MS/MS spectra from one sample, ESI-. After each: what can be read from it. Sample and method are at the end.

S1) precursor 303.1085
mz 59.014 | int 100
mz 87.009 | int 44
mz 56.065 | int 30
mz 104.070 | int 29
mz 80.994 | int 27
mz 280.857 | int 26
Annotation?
Tentative composition C13H19O8-. The spectrum may be mixed. RT = 20.3 min Energy setting: 30.
Peaks: 59.014 C2H3O2-; 87.009 C3H3O3-

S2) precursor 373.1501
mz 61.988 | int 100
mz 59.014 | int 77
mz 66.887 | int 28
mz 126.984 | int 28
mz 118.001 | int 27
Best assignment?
Tentative composition C17H25O9-. This ion alone may not settle the call. Some main peaks are unassigned, so the spectrum may be mixed. The spectrum may be mixed. RT = 20.3 min Energy setting: 30.

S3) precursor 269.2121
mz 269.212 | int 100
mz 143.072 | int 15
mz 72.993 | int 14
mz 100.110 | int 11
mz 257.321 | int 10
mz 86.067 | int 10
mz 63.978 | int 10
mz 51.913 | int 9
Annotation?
Composition C16H29O3-; not identified further. A better scan would help confirm this. The spectrum may be mixed. RT = 20.3 min Energy setting: 30.

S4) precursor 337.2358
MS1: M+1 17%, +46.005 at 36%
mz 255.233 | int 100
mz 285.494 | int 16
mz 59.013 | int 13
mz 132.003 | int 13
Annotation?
Composition C18H34NaO4-; not identified further. This ion alone may not settle the call. RT = 20.3 min Energy setting: 30.
Peaks: 59.013 C2H3O2-; 255.233 C16H31O2- loss of C2H3NaO2

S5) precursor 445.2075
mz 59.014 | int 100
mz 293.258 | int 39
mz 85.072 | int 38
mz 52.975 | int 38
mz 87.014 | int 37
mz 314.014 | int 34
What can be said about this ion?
Tentative composition C21H33O10-. This ion alone may not settle the call. Some main peaks are unassigned, so the spectrum may be mixed. The spectrum may be mixed. RT = 20.3 min Energy setting: 30.

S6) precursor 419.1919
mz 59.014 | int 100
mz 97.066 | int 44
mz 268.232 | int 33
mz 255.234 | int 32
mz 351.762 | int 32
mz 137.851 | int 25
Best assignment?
Tentative composition C19H31O10-. The spectrum may be mixed. RT = 20.3 min Energy setting: 30.
Peaks: 59.014 C2H3O2-; 97.066 C6H9O-

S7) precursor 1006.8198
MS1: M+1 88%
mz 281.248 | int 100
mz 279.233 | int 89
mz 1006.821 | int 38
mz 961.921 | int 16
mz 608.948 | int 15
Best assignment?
Tentative composition C60H113NO8P-. Class: Glycerophospholipids. A better scan would help confirm this. RT = 20.4 min Energy setting: 30.
Peaks: 279.233 C18H31O2-; 281.248 C18H33O2-; 1006.821 precursor

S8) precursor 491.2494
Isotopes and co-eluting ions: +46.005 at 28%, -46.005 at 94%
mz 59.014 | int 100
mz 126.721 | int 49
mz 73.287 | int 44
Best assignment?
Tentative composition C23H39O11-. A better scan would help confirm this. RT = 20.4 min Energy setting: 30.
Peaks: 59.014 C2H3O2-

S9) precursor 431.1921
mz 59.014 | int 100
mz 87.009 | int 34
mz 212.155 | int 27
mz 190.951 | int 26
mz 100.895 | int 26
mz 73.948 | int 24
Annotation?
Tentative composition C20H31O10-. The spectrum may be mixed. RT = 20.4 min Energy setting: 30.
Peaks: 59.014 C2H3O2-; 87.009 C3H3O3-

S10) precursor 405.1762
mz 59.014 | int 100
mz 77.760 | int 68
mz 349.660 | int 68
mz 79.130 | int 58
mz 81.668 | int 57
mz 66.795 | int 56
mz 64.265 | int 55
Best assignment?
Composition C18H29O10-; not identified further. A better scan would help confirm this. Some main peaks are unassigned, so the spectrum may be mixed. The spectrum may be mixed. RT = 20.4 min Energy setting: 30.

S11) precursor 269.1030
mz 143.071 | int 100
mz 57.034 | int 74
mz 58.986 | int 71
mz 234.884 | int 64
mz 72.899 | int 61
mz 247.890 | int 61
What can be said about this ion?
Tentative composition C13H17O6-. A better scan would help confirm this. The spectrum may be mixed. RT = 20.4 min Energy setting: 30.

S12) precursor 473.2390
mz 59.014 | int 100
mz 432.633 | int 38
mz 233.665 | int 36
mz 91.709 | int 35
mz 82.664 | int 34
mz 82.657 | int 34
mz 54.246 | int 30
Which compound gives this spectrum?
Tentative composition C23H37O10-. This ion alone may not settle the call. The spectrum may be mixed. RT = 20.4 min Energy setting: 30.

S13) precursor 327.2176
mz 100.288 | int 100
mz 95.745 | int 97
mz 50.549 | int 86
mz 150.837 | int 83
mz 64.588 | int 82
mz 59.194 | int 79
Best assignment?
Tentative composition C18H31O5-. A better scan would help confirm this. Some main peaks are unassigned, so the spectrum may be mixed. The spectrum may be mixed. RT = 20.4 min Energy setting: 30.

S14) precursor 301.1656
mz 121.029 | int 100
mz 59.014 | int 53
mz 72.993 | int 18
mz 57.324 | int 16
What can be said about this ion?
Composition C15H25O6-; not identified further. The spectrum may be mixed. RT = 20.5 min Energy setting: 30.
Peaks: 59.014 C2H3O2-; 72.993 C2HO3-; 121.029 C7H5O2-

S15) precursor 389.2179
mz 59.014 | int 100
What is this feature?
Composition C19H33O8-; not identified further. The spectrum may be mixed. RT = 20.5 min Energy setting: 30.
Peaks: 59.014 C2H3O2-

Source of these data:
Species: Caenorhabditis elegans
Mass spectrometer: Thermo Orbitrap ID-X Tribrid
Run details: medium: NGM plates with OP50, 51 mM NaCl; material: whole worms (day 1 adults); method: negative mode lipidomics, C18; genotype: osm-8(dr170) ptr-23(dr180) double mutant; time: day 1 adult; sample source: C.Elegans tissue
Project: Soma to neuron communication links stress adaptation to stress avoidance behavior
